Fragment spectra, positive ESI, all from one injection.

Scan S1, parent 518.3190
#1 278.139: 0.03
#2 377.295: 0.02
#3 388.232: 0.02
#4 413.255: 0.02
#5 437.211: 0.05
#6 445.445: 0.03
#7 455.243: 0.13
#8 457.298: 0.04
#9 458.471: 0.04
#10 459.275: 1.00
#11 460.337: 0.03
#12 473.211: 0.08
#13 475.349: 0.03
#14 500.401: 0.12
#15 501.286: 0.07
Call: The ion is C24H50NNaO7P+. This scan alone may not settle the call. Retention time: 16.9 min.

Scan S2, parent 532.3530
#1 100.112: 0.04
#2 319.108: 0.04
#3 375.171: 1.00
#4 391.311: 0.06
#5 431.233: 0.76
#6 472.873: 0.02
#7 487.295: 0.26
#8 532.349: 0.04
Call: Mass differences fit C2H7N to 487.295. Formula candidates: C31H51NO4P+, score 0.09. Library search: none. Retention time: 16.8 min.

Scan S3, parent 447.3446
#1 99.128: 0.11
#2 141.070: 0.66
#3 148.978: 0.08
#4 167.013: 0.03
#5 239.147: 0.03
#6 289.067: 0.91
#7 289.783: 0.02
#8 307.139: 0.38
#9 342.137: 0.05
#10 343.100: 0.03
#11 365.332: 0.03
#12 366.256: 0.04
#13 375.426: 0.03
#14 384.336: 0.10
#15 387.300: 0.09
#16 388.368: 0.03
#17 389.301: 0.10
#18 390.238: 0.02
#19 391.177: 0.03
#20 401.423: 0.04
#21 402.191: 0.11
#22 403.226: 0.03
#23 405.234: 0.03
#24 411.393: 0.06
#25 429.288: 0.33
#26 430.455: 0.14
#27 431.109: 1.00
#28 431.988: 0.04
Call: Tentative composition C28H47O4+. Much of the strong signal is not assigned to this ion. Retention time: 16.5 min.

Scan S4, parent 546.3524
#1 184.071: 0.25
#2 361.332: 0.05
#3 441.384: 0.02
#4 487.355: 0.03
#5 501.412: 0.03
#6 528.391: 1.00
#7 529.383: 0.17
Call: The ion is C28H53NO7P+. This scan alone may not settle the call. Much of the strong signal is not assigned to this ion. Retention time: 16.6 min.

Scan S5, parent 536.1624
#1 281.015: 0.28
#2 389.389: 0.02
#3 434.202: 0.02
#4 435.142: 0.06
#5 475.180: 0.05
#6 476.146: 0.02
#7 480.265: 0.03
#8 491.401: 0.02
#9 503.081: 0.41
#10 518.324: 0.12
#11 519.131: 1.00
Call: Likely siloxane background ion. This scan alone may not settle the call. Retention time: 17.3 min.

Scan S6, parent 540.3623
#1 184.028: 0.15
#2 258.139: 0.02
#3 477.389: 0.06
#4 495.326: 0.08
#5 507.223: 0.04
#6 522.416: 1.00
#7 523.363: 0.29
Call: The ion is C26H55NO8P+. This scan alone may not settle the call. Much of the strong signal is not assigned to this ion. Retention time: 17.2 min.

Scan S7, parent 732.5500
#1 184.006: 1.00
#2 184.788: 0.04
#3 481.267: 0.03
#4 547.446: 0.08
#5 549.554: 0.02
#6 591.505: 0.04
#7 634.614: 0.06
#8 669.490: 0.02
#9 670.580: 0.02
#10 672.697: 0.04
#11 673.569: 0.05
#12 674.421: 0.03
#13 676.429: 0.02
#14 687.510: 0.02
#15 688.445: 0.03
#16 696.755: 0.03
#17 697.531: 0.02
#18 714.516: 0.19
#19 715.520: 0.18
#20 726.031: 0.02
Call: Tentative composition C40H79NO8P+. Retention time: 17.0 min.

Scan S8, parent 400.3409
#1 85.024: 0.08
#2 239.240: 0.12
#3 299.198: 0.02
#4 300.179: 0.04
#5 341.304: 1.00 [C21H41O3+ (C2H5NO lost)]
#6 355.241: 0.02
Call: Tentative composition C23H46NO4+. This scan alone may not settle the call. Retention time: 17.1 min.

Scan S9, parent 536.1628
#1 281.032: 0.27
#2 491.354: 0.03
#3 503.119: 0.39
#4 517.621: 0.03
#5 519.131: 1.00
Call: Likely siloxane background ion. This scan alone may not settle the call. Retention time: 16.2 min.

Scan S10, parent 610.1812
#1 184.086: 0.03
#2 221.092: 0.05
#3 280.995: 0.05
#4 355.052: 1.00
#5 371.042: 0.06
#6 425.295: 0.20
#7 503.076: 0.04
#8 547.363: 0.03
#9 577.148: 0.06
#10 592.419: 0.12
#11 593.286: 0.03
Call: Likely siloxane background ion. This scan alone may not settle the call. Retention time: 16.3 min.

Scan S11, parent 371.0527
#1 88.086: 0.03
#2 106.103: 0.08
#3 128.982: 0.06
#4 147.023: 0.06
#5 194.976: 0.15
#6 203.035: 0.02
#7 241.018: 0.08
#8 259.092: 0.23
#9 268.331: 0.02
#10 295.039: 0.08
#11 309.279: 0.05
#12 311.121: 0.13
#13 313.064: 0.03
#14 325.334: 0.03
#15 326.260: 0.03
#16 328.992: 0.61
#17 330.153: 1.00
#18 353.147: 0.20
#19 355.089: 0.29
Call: Likely metal adduct ion. This scan alone may not settle the call. Retention time: 16.6 min.

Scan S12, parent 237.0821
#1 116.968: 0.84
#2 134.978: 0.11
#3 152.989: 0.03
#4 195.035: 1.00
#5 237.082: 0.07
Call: Probably not a sample metabolite as such: calcium adduct ion, CaC8H21O3S+. Retention time: 16.8 min.

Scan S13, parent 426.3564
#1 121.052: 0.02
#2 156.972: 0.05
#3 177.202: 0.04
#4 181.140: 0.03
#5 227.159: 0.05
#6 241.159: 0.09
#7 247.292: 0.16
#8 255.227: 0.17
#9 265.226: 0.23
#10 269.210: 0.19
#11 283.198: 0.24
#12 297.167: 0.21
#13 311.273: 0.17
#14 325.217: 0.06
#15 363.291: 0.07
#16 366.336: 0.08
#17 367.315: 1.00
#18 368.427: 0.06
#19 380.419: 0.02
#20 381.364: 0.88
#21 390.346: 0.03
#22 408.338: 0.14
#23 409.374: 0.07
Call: Tentative composition C25H48NO4+. This scan alone may not settle the call. Much of the strong signal is not assigned to this ion. Retention time: 17.1 min.

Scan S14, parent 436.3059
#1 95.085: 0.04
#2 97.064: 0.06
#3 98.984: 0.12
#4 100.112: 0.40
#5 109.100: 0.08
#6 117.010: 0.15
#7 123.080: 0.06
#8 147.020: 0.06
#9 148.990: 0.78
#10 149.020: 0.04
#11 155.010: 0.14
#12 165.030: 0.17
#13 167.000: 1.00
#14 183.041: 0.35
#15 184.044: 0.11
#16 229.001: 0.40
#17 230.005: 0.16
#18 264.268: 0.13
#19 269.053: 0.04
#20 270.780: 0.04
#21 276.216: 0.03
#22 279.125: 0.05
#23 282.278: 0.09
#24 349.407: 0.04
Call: Small ions: 109.100 C8H13+, 100.112 C6H14N+, 97.064 C6H9O+. Formula: undetermined. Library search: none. Retention time: 16.7 min.

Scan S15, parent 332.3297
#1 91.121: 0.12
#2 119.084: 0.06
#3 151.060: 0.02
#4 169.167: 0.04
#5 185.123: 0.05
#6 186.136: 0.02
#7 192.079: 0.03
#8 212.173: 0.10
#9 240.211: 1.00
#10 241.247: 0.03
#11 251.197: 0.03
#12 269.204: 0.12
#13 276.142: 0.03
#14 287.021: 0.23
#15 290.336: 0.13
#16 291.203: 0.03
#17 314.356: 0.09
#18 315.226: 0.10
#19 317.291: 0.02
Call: The ion is C23H42N+. This scan alone may not settle the call. Retention time: 16.5 min.

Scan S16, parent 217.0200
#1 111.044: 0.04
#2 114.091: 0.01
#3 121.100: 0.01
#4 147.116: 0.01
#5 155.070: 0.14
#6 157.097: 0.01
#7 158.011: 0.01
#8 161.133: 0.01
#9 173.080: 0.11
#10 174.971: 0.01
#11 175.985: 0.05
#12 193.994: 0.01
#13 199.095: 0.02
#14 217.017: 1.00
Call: Formula: undetermined. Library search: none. Retention time: 16.7 min.

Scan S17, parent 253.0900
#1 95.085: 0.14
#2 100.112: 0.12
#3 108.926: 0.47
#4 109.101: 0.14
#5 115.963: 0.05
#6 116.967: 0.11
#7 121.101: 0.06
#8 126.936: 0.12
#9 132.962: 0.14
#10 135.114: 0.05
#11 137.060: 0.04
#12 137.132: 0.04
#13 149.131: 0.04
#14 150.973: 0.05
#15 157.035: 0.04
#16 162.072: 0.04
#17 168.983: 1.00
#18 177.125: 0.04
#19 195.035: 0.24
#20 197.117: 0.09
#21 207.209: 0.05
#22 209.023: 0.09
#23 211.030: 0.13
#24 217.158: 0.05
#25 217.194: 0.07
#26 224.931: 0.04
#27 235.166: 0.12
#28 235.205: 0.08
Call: Small ions: 121.101 C9H13+, 109.101 C8H13+, 95.085 C7H11+. Formula: undetermined. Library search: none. Retention time: 17.2 min.

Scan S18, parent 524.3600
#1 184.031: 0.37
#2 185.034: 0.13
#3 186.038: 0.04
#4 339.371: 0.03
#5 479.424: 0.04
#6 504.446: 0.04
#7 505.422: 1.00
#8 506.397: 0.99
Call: Tentative composition C26H53NO7P+. The selected precursor is its M+2 isotope peak. Retention time: 16.9 min.

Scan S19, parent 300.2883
#1 95.086: 0.03
#2 99.104: 0.02
#3 121.099: 0.03
#4 201.015: 0.02
#5 229.047: 0.08
#6 240.100: 0.07
#7 252.267: 0.14 [C17H34N+ (CH4O2 lost)]
#8 258.898: 0.03
#9 264.267: 0.07 [C18H34N+ (2 H2O lost)]
#10 266.090: 0.08
#11 282.278: 1.00 [C18H36NO+ (H2O lost)]
#12 298.104: 0.37
#13 300.289: 0.05 [C18H38NO2+ precursor]
Call: C18H38NO2+; most likely C18H37NO2 as [M+H]+. No structure assigned. Retention time: 17.2 min.

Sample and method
Species: Mus musculus
MS platform: LTQ Orbitrap Velos
Sample: time: 1 days; material: lung; method: lipidomics LC-MS/MS positive mode, LTQ Orbitrap Velos
Dataset: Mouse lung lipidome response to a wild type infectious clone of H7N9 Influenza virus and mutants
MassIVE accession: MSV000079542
